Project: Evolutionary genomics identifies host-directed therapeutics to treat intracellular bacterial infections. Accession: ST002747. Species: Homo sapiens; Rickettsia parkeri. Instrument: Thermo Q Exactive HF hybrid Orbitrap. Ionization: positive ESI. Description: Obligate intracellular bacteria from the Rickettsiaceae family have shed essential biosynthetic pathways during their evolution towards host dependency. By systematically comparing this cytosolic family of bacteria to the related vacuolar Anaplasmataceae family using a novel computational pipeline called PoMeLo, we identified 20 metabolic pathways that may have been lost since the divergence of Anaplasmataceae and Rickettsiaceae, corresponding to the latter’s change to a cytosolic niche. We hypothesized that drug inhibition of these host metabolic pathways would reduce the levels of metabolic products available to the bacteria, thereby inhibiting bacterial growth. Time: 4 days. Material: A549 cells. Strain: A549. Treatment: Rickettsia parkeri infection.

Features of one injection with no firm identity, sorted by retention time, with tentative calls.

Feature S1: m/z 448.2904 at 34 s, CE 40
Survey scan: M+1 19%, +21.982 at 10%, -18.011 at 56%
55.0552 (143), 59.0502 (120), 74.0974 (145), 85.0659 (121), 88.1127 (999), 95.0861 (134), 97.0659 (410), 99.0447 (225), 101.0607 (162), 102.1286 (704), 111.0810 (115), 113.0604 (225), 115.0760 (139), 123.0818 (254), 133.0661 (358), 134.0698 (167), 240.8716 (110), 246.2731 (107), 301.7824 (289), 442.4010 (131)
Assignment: The ion is C22H42NO8+. This scan alone may not settle the call.
Fragment ions: 133.0661 C9H9O+ | 123.0818 C8H11O+ | 115.0760 C6H11O2+ | 113.0604 C6H9O2+ | 111.0810 C7H11O+ | 101.0607 C5H9O2+ | 99.0447 C5H7O2+ | 97.0659 C6H9O+ | 95.0861 C7H11+ | 85.0659 C5H9O+ | 59.0502 C3H7O+ | 55.0552 C4H7+

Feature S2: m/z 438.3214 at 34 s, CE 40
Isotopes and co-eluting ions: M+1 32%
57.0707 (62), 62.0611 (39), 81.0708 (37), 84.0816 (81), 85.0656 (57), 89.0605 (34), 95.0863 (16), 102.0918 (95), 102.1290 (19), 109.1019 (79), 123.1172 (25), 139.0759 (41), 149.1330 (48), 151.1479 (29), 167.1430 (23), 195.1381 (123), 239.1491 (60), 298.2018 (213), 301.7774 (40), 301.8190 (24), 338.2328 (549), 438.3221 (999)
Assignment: Best ion formula, uncertain: C25H44NO5+.

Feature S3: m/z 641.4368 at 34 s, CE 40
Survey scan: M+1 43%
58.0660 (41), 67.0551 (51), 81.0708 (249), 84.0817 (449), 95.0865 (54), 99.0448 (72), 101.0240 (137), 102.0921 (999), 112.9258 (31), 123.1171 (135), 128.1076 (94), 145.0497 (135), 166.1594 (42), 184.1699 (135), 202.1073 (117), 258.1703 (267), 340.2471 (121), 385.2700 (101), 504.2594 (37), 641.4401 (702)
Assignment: Low-mass fragments fit 128.1076 C7H14NO+, 123.1171 C9H15+, 102.0921 C5H12NO+, 101.0240 C4H5O3+, 99.0448 C5H7O2+, 95.0865 C7H11+, 84.0817 C5H10N+, 81.0708 C6H9+, 67.0551 C5H7+. Often a marker: 84.0817 (lysine or pipecolate immonium); isomers are possible. No formula scored well. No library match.
